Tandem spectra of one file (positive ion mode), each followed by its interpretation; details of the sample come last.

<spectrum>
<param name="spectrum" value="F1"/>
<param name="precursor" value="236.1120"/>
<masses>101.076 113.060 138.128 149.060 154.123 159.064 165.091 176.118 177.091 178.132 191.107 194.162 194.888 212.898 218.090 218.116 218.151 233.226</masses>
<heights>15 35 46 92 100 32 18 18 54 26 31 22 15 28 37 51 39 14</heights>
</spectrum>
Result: Ion formula probably C9H18NO6+. A better scan would help confirm this. RT = 303 s

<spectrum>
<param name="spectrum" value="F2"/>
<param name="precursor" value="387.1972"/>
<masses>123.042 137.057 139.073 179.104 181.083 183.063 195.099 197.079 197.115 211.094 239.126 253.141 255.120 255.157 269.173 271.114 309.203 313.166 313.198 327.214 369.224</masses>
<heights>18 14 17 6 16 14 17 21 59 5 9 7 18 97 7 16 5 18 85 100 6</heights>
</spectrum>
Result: Ion formula probably C17H32NaO8+. This ion alone may not settle the call. RT = 306 s.
Peaks:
- 313.198: C15H30NaO5+ (C2H2O3 lost)
- 313.166: C16H25O6+ (CH7NaO2 lost)
- 309.203: C16H30NaO4+ (CH2O4 lost)
- 271.114: C11H20NaO6+
- 269.173: C13H26NaO4+
- 255.157: C12H24NaO4+
- 255.120: C11H20NaO5+
- 253.141: C12H22NaO4+
- 239.126: C11H20NaO4+
- 211.094: C9H16NaO4+
- 197.115: C9H18NaO3+
- 197.079: C8H14NaO4+
- 195.099: C9H16NaO3+
- 183.063: C7H12NaO4+
- 181.083: C8H14NaO3+
- 179.104: C9H16NaO2+
- 139.073: C6H12NaO2+
- 137.057: C6H10NaO2+
- 123.042: C5H8NaO2+

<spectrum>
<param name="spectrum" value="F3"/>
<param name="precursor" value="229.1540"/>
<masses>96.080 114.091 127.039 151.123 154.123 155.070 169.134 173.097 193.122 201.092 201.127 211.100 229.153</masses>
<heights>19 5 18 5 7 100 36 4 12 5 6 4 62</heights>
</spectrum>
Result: Composition C11H21N2O3+; not identified further. A better scan would help confirm this. RT = 308 s.
Peaks:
- 229.153: precursor
- 169.134: C9H17N2O+ (C2H4O2 lost)
- 155.070: C8H11O3+ (C3H10N2 lost)
- 154.123: C9H16NO+ (C2H5NO2 lost)
- 151.123: C9H15N2+ (C2H6O3 lost)
- 127.039: C6H7O3+
- 114.091: C6H12NO+
- 96.080: C6H10N+

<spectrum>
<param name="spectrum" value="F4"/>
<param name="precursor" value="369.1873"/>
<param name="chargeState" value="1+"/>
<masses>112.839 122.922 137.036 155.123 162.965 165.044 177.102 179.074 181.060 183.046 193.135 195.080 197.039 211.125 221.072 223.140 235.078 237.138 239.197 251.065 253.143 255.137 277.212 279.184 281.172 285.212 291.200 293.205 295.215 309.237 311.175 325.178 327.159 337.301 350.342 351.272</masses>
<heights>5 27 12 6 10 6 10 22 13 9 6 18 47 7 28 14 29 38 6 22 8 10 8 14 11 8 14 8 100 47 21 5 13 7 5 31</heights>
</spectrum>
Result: Ion formula probably C17H30NaO7+. A better scan would help confirm this. Some main peaks are unassigned, so the spectrum may be mixed. RT = 311 s

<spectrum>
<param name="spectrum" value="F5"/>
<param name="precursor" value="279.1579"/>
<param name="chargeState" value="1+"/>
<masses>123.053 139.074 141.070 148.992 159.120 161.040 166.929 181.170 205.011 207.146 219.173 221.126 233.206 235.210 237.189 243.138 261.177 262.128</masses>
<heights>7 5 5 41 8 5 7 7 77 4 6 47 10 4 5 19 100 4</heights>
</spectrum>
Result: Ion formula probably C16H23O4+. Some main peaks are unassigned, so the spectrum may be mixed. RT = 313 s

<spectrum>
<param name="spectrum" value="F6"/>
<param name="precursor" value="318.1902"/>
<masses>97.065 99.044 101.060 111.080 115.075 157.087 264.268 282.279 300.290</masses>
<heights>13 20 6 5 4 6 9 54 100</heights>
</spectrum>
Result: Ion formula probably C15H28NO6+. A better scan would help confirm this. RT = 314 s

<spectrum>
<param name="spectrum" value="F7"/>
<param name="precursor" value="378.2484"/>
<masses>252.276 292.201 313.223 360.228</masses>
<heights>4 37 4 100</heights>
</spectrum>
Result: Ion formula probably C18H36NO7+. This ion alone may not settle the call. RT = 315 s

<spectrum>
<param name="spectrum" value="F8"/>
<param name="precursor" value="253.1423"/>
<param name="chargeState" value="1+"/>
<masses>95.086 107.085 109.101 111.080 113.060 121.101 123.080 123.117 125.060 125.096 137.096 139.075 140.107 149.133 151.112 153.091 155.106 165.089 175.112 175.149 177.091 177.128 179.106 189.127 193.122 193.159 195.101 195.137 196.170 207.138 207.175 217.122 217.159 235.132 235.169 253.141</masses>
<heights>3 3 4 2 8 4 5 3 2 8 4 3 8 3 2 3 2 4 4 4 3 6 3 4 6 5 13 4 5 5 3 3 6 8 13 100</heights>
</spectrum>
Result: Precursor loses H2O to 235.132, CH2O2 to 207.138, C2H4O2 to 193.122, CH2O2 + H2O to 189.127. Fragments with one fitting formula: 151.112 C10H15O+, 149.133 C11H17+, 137.096 C9H13O+, 125.096 C8H13O+, 125.060 C7H9O2+, 123.117 C9H15+, 123.080 C8H11O+, 121.101 C9H13+, 113.060 C6H9O2+, 109.101 C8H13+, 107.085 C8H11+, 95.086 C7H11+. No formula scored well. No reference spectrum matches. RT = 322 s

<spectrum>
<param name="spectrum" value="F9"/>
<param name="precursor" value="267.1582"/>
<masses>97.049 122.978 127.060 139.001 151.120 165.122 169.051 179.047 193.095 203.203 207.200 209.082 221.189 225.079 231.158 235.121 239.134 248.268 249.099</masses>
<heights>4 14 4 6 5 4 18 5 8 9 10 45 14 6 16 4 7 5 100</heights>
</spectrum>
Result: Composition C15H23O4+; not identified further. A better scan would help confirm this. Some main peaks are unassigned, so the spectrum may be mixed. RT = 325 s

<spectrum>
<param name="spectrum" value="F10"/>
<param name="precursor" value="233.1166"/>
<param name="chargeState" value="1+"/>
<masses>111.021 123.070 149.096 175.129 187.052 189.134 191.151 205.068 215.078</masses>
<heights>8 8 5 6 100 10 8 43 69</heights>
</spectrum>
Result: Composition C14H17O3+; not identified further. A better scan would help confirm this. Some main peaks are unassigned, so the spectrum may be mixed. RT = 334 s

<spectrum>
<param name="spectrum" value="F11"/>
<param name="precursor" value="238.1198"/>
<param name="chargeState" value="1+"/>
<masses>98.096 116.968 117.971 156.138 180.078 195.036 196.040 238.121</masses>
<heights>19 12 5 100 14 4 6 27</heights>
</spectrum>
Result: Fragments with one fitting formula: 156.138 C9H18NO+, 98.096 C6H12N+. Candidate ion formulas, none certain: C9H21NO4P+ 0.17. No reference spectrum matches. RT = 338 s

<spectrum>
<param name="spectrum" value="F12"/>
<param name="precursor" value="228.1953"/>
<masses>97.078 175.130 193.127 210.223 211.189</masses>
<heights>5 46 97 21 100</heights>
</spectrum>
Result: Composition C13H26NO2+; not identified further. A better scan would help confirm this. Some main peaks are unassigned, so the spectrum may be mixed. RT = 351 s

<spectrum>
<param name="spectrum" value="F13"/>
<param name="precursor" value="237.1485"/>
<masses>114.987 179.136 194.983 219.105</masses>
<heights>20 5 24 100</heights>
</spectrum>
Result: Composition C14H21O3+; not identified further. A better scan would help confirm this. Some main peaks are unassigned, so the spectrum may be mixed. RT = 373 s

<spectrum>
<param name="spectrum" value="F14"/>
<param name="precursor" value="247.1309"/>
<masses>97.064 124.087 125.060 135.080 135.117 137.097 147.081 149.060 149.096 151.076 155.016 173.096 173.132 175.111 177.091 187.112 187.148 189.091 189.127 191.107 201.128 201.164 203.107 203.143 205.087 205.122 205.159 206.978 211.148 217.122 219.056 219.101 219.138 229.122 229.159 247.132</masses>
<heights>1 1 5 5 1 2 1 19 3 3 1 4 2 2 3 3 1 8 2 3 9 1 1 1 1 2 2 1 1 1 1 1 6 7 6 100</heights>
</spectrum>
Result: Ion formula probably C15H19O3+. RT = 373 s.
Peaks:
- 247.132: precursor
- 229.122: C15H17O2+ (H2O lost)
- 219.138: C14H19O2+ (CO lost)
- 219.101: C13H15O3+ (C2H4 lost)
- 217.122: C14H17O2+ (CH2O lost)
- 205.122: C13H17O2+ (C2H2O lost)
- 205.087: C12H13O3+ (C3H6 lost)
- 203.143: C14H19O+ (CO2 lost)
- 203.107: C13H15O2+ (C2H4O lost)
- 201.128: C14H17O+ (CH2O2 lost)
- 191.107: C12H15O2+ (C3H4O lost)
- 189.127: C13H17O+ (C2H2O2 lost)
- 189.091: C12H13O2+ (C3H6O lost)
- 187.112: C13H15O+ (C2H4O2 lost)
- 177.091: C11H13O2+ (C4H6O lost)
- 175.111: C12H15O+ (C3H4O2 lost)
- 173.132: C13H17+ (C2H2O3 lost)
- 173.096: C12H13O+ (C3H6O2 lost)
- 151.076: C9H11O2+ (C6H8O lost)
- 149.096: C10H13O+ (C5H6O2 lost)
- 149.060: C9H9O2+ (C6H10O lost)
- 147.081: C10H11O+
- 137.097: C9H13O+
- 135.117: C10H15+
- 135.080: C9H11O+
- 125.060: C7H9O2+
- 97.064: C6H9O+

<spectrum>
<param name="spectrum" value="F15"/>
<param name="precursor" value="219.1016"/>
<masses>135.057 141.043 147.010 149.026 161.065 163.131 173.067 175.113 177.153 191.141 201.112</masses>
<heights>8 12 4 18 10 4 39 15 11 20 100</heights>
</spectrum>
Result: Composition C13H15O3+; not identified further. A better scan would help confirm this. Some main peaks are unassigned, so the spectrum may be mixed. RT = 376 s

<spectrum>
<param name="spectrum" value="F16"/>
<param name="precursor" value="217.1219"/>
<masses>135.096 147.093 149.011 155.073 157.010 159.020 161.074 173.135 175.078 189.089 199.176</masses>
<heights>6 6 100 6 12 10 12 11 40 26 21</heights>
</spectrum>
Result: Composition C14H17O2+; not identified further. A better scan would help confirm this. Some main peaks are unassigned, so the spectrum may be mixed. RT = 385 s

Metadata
Sample origin: Homo sapiens
Acquired on: LTQ Orbitrap Velos
Material: Calu-3 2B4 cells
Treatment: MERS-CoV delta4b mutant infection
Method: lipidomics, positive mode
Time: 0 hours
Study: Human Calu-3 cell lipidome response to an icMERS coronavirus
